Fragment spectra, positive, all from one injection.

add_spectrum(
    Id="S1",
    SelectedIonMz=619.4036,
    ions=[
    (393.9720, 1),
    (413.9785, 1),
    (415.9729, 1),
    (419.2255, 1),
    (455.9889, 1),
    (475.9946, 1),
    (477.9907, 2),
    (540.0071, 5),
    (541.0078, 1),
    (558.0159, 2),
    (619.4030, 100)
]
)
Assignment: Best ion formula, uncertain: C30H60NaO11+. tR 7.0 min.

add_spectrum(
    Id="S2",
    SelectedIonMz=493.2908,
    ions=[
    (120.9684, 10, "C2H2O4P+"),
    (134.9818, 2),
    (171.0993, 29, "C7H16NaO3+"),
    (251.0653, 100, "C7H17NaO6P+"),
    (252.0680, 8),
    (253.0728, 3),
    (265.0782, 4),
    (363.1907, 25, "C15H33NaO6P+"),
    (364.1953, 5),
    (381.1666, 14),
    (493.2914, 27, "precursor")
]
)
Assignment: Likely formula C22H47O8P ([M+Na]+, ion C22H47NaO8P+). tR 7.0 min.

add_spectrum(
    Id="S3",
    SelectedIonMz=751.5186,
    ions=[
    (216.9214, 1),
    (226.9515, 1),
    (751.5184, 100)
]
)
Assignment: Composition C37H76NaO13+; not identified further. Another ion of the same compound would help confirm this. tR 7.7 min.

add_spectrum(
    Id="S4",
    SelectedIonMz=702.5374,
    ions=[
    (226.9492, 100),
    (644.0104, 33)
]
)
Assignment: Composition C35H76NO12+; not identified further. A better scan would help confirm this. tR 7.7 min.

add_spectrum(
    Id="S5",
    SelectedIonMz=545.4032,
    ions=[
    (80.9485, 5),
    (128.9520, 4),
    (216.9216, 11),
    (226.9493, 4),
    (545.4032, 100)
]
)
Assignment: Best ion formula, uncertain: C30H57O8+. Another ion of the same compound would help confirm this. tR 8.0 min.

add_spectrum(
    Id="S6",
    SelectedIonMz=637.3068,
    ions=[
    (147.1171, 8, "C11H15+"),
    (239.0483, 4),
    (295.1101, 2),
    (337.0244, 30),
    (338.0277, 5),
    (393.0863, 36, "C15H23O8P2+"),
    (394.0902, 6),
    (469.1181, 8, "C21H27O8P2+"),
    (525.1793, 40, "C25H35O8P2+"),
    (526.1818, 12),
    (527.1840, 2),
    (581.2434, 100, "C29H43O8P2+ (C4H8 lost)"),
    (582.2466, 36),
    (583.2513, 6),
    (637.3053, 30, "precursor")
]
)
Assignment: Best ion formula, uncertain: C33H51O8P2+. tR 8.2 min.
Possible structures for C33H50O8P2 [M+H]+ (probability): CC(C)(C)c1ccc(OP2(=O)OCC3(CO2)COP(=O)(Oc2ccc(C(C)(C)C)cc2C(C)(C)C)OC3)c(C(C)(C)C)c1 0.47 | other 0.53

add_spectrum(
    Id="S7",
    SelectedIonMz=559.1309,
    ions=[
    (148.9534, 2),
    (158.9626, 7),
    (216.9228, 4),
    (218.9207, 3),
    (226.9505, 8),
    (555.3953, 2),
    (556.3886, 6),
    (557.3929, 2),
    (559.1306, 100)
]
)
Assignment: Reads as siloxane background ion. A better scan would help confirm this. tR 8.3 min.

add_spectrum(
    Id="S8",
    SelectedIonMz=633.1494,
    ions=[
    (90.9767, 1),
    (158.9625, 2),
    (226.9515, 4),
    (294.8669, 1),
    (301.0580, 1, "C15H19Cl2S+"),
    (329.2439, 1),
    (355.0674, 1),
    (356.0687, 1),
    (357.0683, 2),
    (631.4730, 2),
    (633.1498, 100, "precursor")
]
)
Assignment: Best ion formula, uncertain: C33H31Cl2N4O3S+. A better scan would help confirm this. tR 8.9 min.
Possible structures for C33H30Cl2N4O3S [M+H]+ (probability): Cc1cc(C)c(C2C(C#N)=C(N)N(c3ccc(Cl)c([N+](=O)[O-])c3)C3=C2C(=O)CC(C)(C)C3)cc1CSc1ccc(Cl)cc1 0.08 | Cc1cc(CSc2ccc(Cl)cc2)c(C)c(C2C(C#N)=C(N)N(c3cc([N+](=O)[O-])ccc3Cl)C3=C2C(=O)CC(C)(C)C3)c1 0.04 | Cc1cc(C)c(C2C(C#N)=C(N)N(c3cc([N+](=O)[O-])ccc3Cl)C3=C2C(=O)CC(C)(C)C3)cc1CSc1ccc(Cl)cc1 0.04 | Cc1cc(C)c(C2C(C#N)=C(N)N(c3ccc(Cl)cc3[N+](=O)[O-])C3=C2C(=O)CC(C)(C)C3)cc1CSc1ccc(Cl)cc1 0.03 | Cc1cc(CSc2ccc(Cl)cc2)c(C)c(C2C(C#N)=C(N)N(c3ccc(Cl)c([N+](=O)[O-])c3)C3=C2C(=O)CC(C)(C)C3)c1 0.03 | other 0.78

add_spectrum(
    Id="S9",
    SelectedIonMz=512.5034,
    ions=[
    (102.0948, 5),
    (184.8885, 6),
    (212.2378, 2),
    (228.2322, 8, "C14H30NO+"),
    (229.2320, 2),
    (255.2325, 4),
    (256.2638, 100, "C16H34NO+"),
    (257.2674, 21),
    (274.2786, 9),
    (283.2630, 99, "C18H35O2+"),
    (284.2663, 18),
    (285.2692, 2),
    (311.2935, 7, "C20H39O2+"),
    (509.2506, 2),
    (510.3448, 4),
    (510.8456, 3),
    (512.5038, 83, "precursor")
]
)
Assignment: Composition C32H66NO3+; not identified further. A better scan would help confirm this. tR 9.1 min.

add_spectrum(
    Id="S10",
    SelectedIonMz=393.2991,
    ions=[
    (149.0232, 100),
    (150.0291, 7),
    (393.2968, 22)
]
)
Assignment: Likely formula C22H42O4 ([M+Na]+, ion C22H42NaO4+). tR 9.1 min.

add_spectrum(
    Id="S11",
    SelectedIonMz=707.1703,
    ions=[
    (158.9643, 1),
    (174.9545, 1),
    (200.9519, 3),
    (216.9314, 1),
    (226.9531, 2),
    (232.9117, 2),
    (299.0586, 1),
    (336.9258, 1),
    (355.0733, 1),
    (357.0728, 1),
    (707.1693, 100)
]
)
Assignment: Reads as siloxane background ion. A better scan would help confirm this. tR 9.4 min.

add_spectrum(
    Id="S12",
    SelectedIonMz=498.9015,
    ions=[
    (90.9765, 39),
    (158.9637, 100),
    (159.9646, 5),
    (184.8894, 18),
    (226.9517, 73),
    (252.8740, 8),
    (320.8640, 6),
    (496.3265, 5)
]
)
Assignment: Probably not a sample metabolite as such: salt cluster ion, C7H3O10F6Na6+. tR 9.4 min.

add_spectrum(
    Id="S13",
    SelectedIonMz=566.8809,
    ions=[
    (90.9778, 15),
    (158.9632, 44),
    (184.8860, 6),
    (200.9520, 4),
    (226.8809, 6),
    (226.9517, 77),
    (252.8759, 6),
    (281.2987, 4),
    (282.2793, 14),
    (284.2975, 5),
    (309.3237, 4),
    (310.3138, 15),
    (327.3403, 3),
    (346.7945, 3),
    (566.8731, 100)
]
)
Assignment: Reads as inorganic or metal-containing ion. tR 9.4 min.

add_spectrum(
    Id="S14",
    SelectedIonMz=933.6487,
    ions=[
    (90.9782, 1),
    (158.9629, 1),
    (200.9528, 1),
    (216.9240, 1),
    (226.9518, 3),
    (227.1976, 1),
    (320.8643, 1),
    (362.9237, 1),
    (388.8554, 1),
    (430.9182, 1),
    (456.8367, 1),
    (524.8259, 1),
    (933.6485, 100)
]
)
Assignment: Best ion formula, uncertain: C48H94NaO15+. Another ion of the same compound would help confirm this. tR 9.6 min.

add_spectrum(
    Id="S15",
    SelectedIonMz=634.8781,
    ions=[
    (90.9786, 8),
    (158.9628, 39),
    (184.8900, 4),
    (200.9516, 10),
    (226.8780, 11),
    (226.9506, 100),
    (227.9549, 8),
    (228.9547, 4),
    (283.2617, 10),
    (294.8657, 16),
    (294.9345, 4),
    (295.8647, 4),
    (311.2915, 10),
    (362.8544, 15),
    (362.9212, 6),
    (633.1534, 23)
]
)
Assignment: Reads as inorganic or metal-containing ion. tR 9.6 min.

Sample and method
Source given for the study: Marine Sediment
MS platform: impact
Material: marine reef sediment
Method: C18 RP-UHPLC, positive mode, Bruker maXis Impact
Extract: 50% methanol
Study: SEED Sediment Samples Dec 2018
Repository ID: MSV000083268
